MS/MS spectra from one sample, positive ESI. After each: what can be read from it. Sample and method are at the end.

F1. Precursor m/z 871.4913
s (>40%) at m/z 344.1813 / 588.3030.
m (10-40%) at m/z 217.1327 [C13H17N2O+] / 227.1021 / 229.1548 [C11H21N2O3+] / 244.1286 / 245.1261 / 345.1840 / 491.2475 / 500.3221 / 528.3210 / 589.3079 / 659.3395 / 871.4865 [C43H67N8O11+ (precursor)].
w (<10%) at m/z 183.1483 [C10H19N2O+] / 199.1073 [C9H15N2O3+] / 213.1574 / 215.1410 [C15H19O+] / 230.1178 / 296.1614 / 316.1645 [C17H22N3O3+] / 326.1707 / 341.1823 / 428.2122 / 440.2485 / 471.2196 / 529.3250 / 542.2639.
Interpretation: Ion C43H67N8O11+, likely [M+H]+ of C43H66N8O11; structure open. It comes off at 4.8 min.

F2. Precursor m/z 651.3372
s (>40%) at m/z 212.1029 [C9H14N3O3+] / 229.1546 [C11H21N2O3+].
m (10-40%) at m/z 184.1055 / 230.1573 / 309.1453 / 440.2520.
w (<10%) at m/z 167.0805 [C8H11N2O2+] / 183.1496 [C10H19N2O+] / 195.0743 / 213.1060 / 230.1145 / 326.1743 [C20H24NO3+] / 343.1961 / 423.2253 / 441.2484.
Interpretation: Ion C30H47N6O10+, likely [M+H]+ of C30H46N6O10; structure open. This scan alone may not settle the call. It comes off at 4.8 min.

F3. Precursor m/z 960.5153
s (>40%) at m/z 454.2662 / 960.5138 [C49H70N9O11+ (precursor)].
m (10-40%) at m/z 365.2187 / 455.2695 / 698.3864 / 699.3912.
w (<10%) at m/z 213.1231 [C10H17N2O3+] / 217.1328 [C13H17N2O+] / 245.1274 [C14H17N2O2+] / 263.1384 [C14H19N2O3+] / 300.1920 / 337.2260 / 357.2138 / 360.1928.
Interpretation: Ion C49H70N9O11+, likely [M+H]+ of C49H69N9O11; structure open. It comes off at 4.8 min.

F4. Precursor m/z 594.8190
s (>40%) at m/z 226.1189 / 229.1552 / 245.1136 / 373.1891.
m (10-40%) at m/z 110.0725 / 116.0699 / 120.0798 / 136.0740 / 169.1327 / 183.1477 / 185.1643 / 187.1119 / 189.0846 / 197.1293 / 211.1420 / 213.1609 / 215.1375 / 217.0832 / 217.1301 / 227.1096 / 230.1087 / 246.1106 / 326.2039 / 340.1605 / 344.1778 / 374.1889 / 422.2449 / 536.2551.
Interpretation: By mass alone: 116.0699 C5H10NO2+. It comes off at 4.9 min.

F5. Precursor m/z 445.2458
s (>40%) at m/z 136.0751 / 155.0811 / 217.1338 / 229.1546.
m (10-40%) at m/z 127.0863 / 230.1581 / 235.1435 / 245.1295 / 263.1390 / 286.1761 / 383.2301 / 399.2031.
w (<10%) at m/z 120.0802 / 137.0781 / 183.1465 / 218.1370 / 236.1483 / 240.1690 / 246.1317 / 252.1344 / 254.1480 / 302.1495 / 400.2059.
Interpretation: Neutral losses: C2H6O to 399.2031. By mass alone: 120.0802 C8H10N+. It comes off at 4.9 min.

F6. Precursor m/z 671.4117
s (>40%) at m/z 473.2762 [C25H37N4O5+].
m (10-40%) at m/z 217.1328 [C13H17N2O+] / 245.1284 [C14H17N2O2+] / 360.1923 / 376.2235 / 474.2810.
w (<10%) at m/z 120.0808 [C8H10N+] / 171.1490 [C9H19N2O+] / 199.1433 [C10H19N2O2+] / 229.1542 [C11H21N2O3+] / 263.1412 [C19H19O+] / 279.1690 [C15H23N2O3+] / 377.2271.
Interpretation: [M+H]+ of C35H54N6O7; a weak lead is CC(C)CC(NC(=O)C(Cc1ccccc1)NC(=O)C1CCCN1C(=O)C1CCCN1C(=O)C(NC(=O)C(N)C(C)C)C(C)C)C(=O)O or something close to it. Class: Polypeptides. It comes off at 4.9 min.
Possible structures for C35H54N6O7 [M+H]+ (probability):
  CC(C)CC(NC(=O)C(Cc1ccccc1)NC(=O)C1CCCN1C(=O)C1CCCN1C(=O)C(NC(=O)C(N)C(C)C)C(C)C)C(=O)O (0.57)
  CCC(C)C(NC(=O)C(Cc1ccccc1)NC(=O)C1CCCN1C(=O)C1CCCN1C(=O)C(NC(=O)C(N)C(C)C)C(C)C)C(=O)O (in silico) (0.05)
  something else (0.38)

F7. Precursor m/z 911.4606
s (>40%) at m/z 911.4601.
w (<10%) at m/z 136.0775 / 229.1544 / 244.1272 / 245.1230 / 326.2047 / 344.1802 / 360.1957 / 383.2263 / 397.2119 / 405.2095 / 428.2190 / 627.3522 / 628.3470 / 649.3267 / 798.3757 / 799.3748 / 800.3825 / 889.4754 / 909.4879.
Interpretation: [M+Na]+ of C46H64N8O10; a weak lead is CCC(C)C(NC(=O)C1CCCN1C(=O)CNC(=O)C1CCCN1C(=O)C(Cc1ccccc1)NC(=O)C1CCCN1C(=O)C(Cc1ccc(O)cc1)NC(=O)C(N)C(C)C)C(=O)O or something close to it. Class: Carboxylic acids and derivatives. This ion alone may not settle the call. It comes off at 4.9 min.

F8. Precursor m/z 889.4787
s (>40%) at m/z 383.2289.
m (10-40%) at m/z 229.1544 [C11H21N2O3+] / 245.1283 / 286.1759 / 384.2317 / 627.3492 / 628.3524 / 889.4791 [C46H65N8O10+ (precursor)].
w (<10%) at m/z 217.1333 [C13H17N2O+] / 263.1388 [C14H19N2O3+] / 360.1916 / 399.2028 / 530.2974.
Interpretation: [M+H]+ of C46H64N8O10; a weak lead is CCC(C)C(NC(=O)C1CCCN1C(=O)CNC(=O)C1CCCN1C(=O)C(Cc1ccccc1)NC(=O)C1CCCN1C(=O)C(Cc1ccc(O)cc1)NC(=O)C(N)C(C)C)C(=O)O or something close to it. Class: Carboxylic acids and derivatives. It comes off at 4.9 min.
Possible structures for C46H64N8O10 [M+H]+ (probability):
  CCC(C)C(NC(=O)C1CCCN1C(=O)CNC(=O)C1CCCN1C(=O)C(Cc1ccccc1)NC(=O)C1CCCN1C(=O)C(Cc1ccc(O)cc1)NC(=O)C(N)C(C)C)C(=O)O (0.38)
  something else (0.62)

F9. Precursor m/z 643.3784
s (>40%) at m/z 155.0798 [C7H11N2O2+] / 183.1483 [C10H19N2O+] / 211.1440 [C11H19N2O2+] / 229.1551 [C11H21N2O3+] / 230.1129 [C9H16N3O4+] / 244.1293 / 342.2383.
m (10-40%) at m/z 120.0808 [C8H10N+] / 127.0854 [C6H11N2O+] / 136.0757 [C8H10NO+] / 213.0856 / 217.1334 [C13H17N2O+] / 226.1176 [C10H16N3O3+] / 227.1047 / 245.1254 / 245.1857 [C12H25N2O3+] / 252.1328 [C12H18N3O3+] / 261.1259 [C19H17O+] / 284.1349 [C11H18N5O4+] / 285.1417 / 301.1501 [C12H21N4O5+] / 302.1495 [C16H20N3O3+] / 337.2227 / 343.2413 / 371.2062 / 399.2056 / 484.2907 / 532.2345.
Interpretation: Ion C33H51N6O7+, likely [M+H]+ of C33H50N6O7; structure open. Class: Polypeptides. This scan alone may not settle the call. It comes off at 5.0 min.
Possible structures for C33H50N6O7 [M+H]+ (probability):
  CCC(C)C(NC(=O)C1CCCN1C(=O)C(Cc1ccccc1)NC(=O)C1CCCN1C(=O)CN)C(=O)NC(CC(C)C)C(=O)O (0.08)
  CCC(C)C(NC(=O)C(NC(=O)C1CCCN1C(=O)C(Cc1ccccc1)NC(=O)C1CCCN1C(=O)CN)C(C)CC)C(=O)O (0.07)
  something else (0.85)

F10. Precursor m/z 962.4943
s (>40%) at m/z 326.1695 / 548.2686 / 792.3901 / 793.3986 / 962.4950 [C48H68N9O12+ (precursor)].
m (10-40%) at m/z 120.0804 [C8H10N+] / 213.1255 [C15H17O+] / 217.1359 / 227.1050 [C15H15O2+] / 229.1519 / 230.1135 / 244.1287 / 245.1271 [C14H17N2O2+] / 326.2098 / 327.1699 / 383.2251 / 415.2360 / 471.2281 / 473.2369 / 527.2773 / 549.2740 / 570.2994 / 571.2930 / 588.2985 / 641.3306 / 740.3832 / 794.4020 / 960.5004.
Interpretation: Ion C48H68N9O12+, likely [M+H]+ of C48H67N9O12; structure open. This scan alone may not settle the call. It comes off at 5.0 min.
Possible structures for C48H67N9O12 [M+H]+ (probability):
  CC(NC(=O)C(N)C(C)C)C(=O)N1CCCC1C(=O)NC(Cc1ccccc1)C(=O)N1CCCC1C(=O)NC(CCC(=O)O)C(=O)NC(C(=O)NC(Cc1ccccc1)C(=O)NCC(=O)O)C(C)C (in silico) (0.12)
  something else (0.88)

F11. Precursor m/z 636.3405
s (>40%) at m/z 233.1262 [C13H17N2O2+] / 261.1246.
m (10-40%) at m/z 116.0698 [C5H10NO2+] / 120.0796 [C8H10N+] / 136.0760 [C8H10NO+] / 143.1206 / 169.1330 [C9H17N2O+] / 183.1488 [C10H19N2O+] / 199.1108 [C14H15O+] / 211.1441 [C11H19N2O2+] / 213.0852 [C9H13N2O4+] / 213.1235 [C10H17N2O3+] / 227.1048 [C15H15O2+] / 229.1523 / 230.1119 [C9H16N3O4+] / 233.1678 / 234.1319 / 244.1378 [C9H18N5O3+] / 245.1243 [C9H17N4O4+] / 261.1586 [C15H21N2O2+] / 262.1248 / 279.1320 [C14H19N2O4+] / 326.1715 / 376.1873 / 399.2084 / 455.2706.
w (<10%) at m/z 337.2265 [C22H29N2O+] / 439.2569 [C26H35N2O4+].
Interpretation: Ion C34H46N5O7+, likely [M+H]+ of C34H45N5O7; structure open. This scan alone may not settle the call. It comes off at 5.1 min.

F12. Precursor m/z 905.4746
s (>40%) at m/z 227.1033 / 326.1696 / 491.2494 / 735.3707 / 905.4683 [C46H65N8O11+ (precursor)].
m (10-40%) at m/z 217.1337 [C13H17N2O+] / 229.1529 [C11H21N2O3+] / 245.1281 [C14H17N2O2+] / 268.1656 / 471.2249 / 492.2556 / 570.2925 / 736.3699 [C41H54NO11+] / 740.3983.
w (<10%) at m/z 199.1060 [C9H15N2O3+] / 211.1440 [C11H19N2O2+] / 215.1360 / 228.1070 / 244.1283 / 298.1754 / 360.1929 / 387.2388 / 472.2306 / 638.3244 / 641.3250 / 737.3859 / 741.3941 / 806.3987.
Interpretation: Likely CC(NC(=O)C(N)C(C)C)C(=O)N1CCCC1C(=O)NC(Cc1ccccc1)C(=O)N1CCCC1C(=O)NC(CCC(=O)O)C(=O)NC(C(=O)NC(Cc1ccccc1)C(=O)O)C(C)C or a close isomer (C46H64N8O11, [M+H]+). Class: Carboxylic acids and derivatives. It comes off at 5.1 min.
Possible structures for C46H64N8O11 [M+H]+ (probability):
  CC(NC(=O)C(N)C(C)C)C(=O)N1CCCC1C(=O)NC(Cc1ccccc1)C(=O)N1CCCC1C(=O)NC(CCC(=O)O)C(=O)NC(C(=O)NC(Cc1ccccc1)C(=O)O)C(C)C (0.78)
  something else (0.22)

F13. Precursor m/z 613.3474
s (>40%) at m/z 245.1134 [C10H17N2O5+].
m (10-40%) at m/z 169.1333 [C9H17N2O+] / 173.1295 / 197.1277 [C10H17N2O2+] / 201.1222 [C9H17N2O3+] / 217.1327 [C13H17N2O+] / 246.1186 / 296.1959 [C15H26N3O3+] / 342.1807 / 395.2660 [C20H35N4O4+] / 427.2709 [C17H39N4O8+] / 455.2654 / 583.3234 / 584.3239.
w (<10%) at m/z 120.0805 [C8H10N+] / 195.1126 [C10H15N2O2+] / 198.1327 / 199.1068 [C9H15N2O3+] / 209.0914 [C10H13N2O3+] / 212.1030 [C9H14N3O3+] / 227.1031 [C10H15N2O4+] / 229.1523 [C11H21N2O3+] / 297.2002 / 344.1834 / 355.1587 / 456.2672 / 472.2927 / 492.3150 [C24H46NO9+].
Interpretation: Tentative composition C29H49N4O10+. It comes off at 5.1 min.

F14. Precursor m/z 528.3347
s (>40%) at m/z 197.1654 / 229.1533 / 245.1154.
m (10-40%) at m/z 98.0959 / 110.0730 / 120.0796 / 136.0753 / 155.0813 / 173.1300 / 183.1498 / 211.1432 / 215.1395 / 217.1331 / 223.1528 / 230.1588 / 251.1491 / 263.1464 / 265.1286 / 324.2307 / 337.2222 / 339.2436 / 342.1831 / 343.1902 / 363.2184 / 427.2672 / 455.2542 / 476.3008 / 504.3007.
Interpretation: By mass alone: 98.0959 C6H12N+. It comes off at 5.2 min.

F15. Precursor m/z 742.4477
s (>40%) at m/z 183.1486 [C10H19N2O+] / 211.1429 [C11H19N2O2+] / 244.1288 / 324.2285 / 441.3068 / 742.4522 [C38H60N7O8+ (precursor)].
m (10-40%) at m/z 120.0803 [C8H10N+] / 127.0863 [C6H11N2O+] / 155.0809 [C7H11N2O2+] / 215.1419 [C15H19O+] / 217.1319 [C13H17N2O+] / 229.1547 [C11H21N2O3+] / 230.1120 / 231.1728 [C16H23O+] / 245.1169 [C15H17O3+] / 263.1389 [C14H19N2O3+] / 284.1387 [C16H18N3O2+] / 302.1497 [C16H20N3O3+] / 360.1910 / 371.2154 / 399.2002 / 400.2063 / 442.3150 / 484.2880 / 512.2860 [C27H38N5O5+] / 597.3779 / 625.3689 / 626.3641.
Interpretation: [M+H]+ of C38H59N7O8; a weak lead is CCC(C)C(NC(=O)C(NC(=O)C1CCCN1C(=O)C(Cc1ccccc1)NC(=O)C1CCCN1C(=O)CN)C(C)CC)C(=O)NC(C(=O)O)C(C)C or something close to it. Class: Polypeptides. It comes off at 5.2 min.
Possible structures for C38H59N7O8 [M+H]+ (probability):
  CCC(C)C(NC(=O)C(NC(=O)C1CCCN1C(=O)C(Cc1ccccc1)NC(=O)C1CCCN1C(=O)CN)C(C)CC)C(=O)NC(C(=O)O)C(C)C (0.42)
  CCC(C)C(NC(=O)C1CCCN1C(=O)C(Cc1ccccc1)NC(=O)C1CCCN1C(=O)CN)C(=O)NC(CC(C)C)C(=O)NC(C(=O)O)C(C)C (0.12)
  something else (0.46)

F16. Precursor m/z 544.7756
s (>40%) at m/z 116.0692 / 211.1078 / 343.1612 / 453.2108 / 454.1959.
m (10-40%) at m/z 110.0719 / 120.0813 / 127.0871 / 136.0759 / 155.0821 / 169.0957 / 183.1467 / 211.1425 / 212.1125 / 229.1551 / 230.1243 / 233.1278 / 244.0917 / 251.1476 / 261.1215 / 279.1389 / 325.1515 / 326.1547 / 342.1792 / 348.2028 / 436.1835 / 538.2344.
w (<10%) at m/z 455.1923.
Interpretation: By mass alone: 136.0759 C8H10NO+, 127.0871 C6H11N2O+, 120.0813 C8H10N+, 116.0692 C5H10NO2+. It comes off at 5.2 min.

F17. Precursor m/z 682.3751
s (>40%) at m/z 229.1554 / 244.1294.
m (10-40%) at m/z 120.0814 [C8H10N+] / 136.0729 / 147.0762 [C5H11N2O3+] / 183.1502 / 197.1257 / 211.1435 [C11H19N2O2+] / 215.1412 [C15H19O+] / 217.0826 / 217.1326 [C13H17N2O+] / 226.1550 [C11H20N3O2+] / 227.1004 [C10H15N2O4+] / 230.1159 [C14H16NO2+] / 230.1529 [C15H20NO+] / 235.1429 [C13H19N2O2+] / 245.1276 [C14H17N2O2+] / 365.2188 / 397.2059 / 409.2469 [C25H33N2O3+] / 438.3088 / 583.3235 / 680.2964.
w (<10%) at m/z 130.0475 / 184.1512 / 219.1387 [C14H19O2+] / 325.1913 / 609.3226 [C28H45N6O9+ loss of C3H7NO].
Interpretation: Tentative composition C31H52N7O10+. It comes off at 5.2 min.

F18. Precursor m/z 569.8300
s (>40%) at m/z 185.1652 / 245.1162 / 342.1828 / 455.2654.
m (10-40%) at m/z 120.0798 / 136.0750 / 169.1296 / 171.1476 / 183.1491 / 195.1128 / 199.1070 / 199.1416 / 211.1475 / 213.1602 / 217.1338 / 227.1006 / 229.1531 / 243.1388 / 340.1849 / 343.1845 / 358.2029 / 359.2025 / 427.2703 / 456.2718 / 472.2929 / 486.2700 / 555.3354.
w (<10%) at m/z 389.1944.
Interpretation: No confident match or formula. It comes off at 5.2 min.

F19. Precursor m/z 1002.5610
s (>40%) at m/z 383.2290 / 627.3488 / 1002.5609 [C52H76N9O11+ (precursor)].
m (10-40%) at m/z 229.1540 [C11H21N2O3+] / 384.2318 / 620.3447 / 628.3522 / 790.4117.
w (<10%) at m/z 136.0750 [C8H10NO+] / 213.1591 [C11H21N2O2+] / 217.1326 [C13H17N2O+] / 245.1286 / 286.1767 / 376.2214 / 399.2029 / 408.1923 / 473.2739 / 530.2964 / 592.3490 / 774.4171 / 791.4142.
Interpretation: Ion C52H76N9O11+, likely [M+H]+ of C52H75N9O11; structure open. It comes off at 5.3 min.

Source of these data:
Species: Staphylococcus aureus
Acquired on: impact
Run details: strain: TCH1516; method: positive polarity, MS2; medium: CA-MHB; time: 0.5 h
Study: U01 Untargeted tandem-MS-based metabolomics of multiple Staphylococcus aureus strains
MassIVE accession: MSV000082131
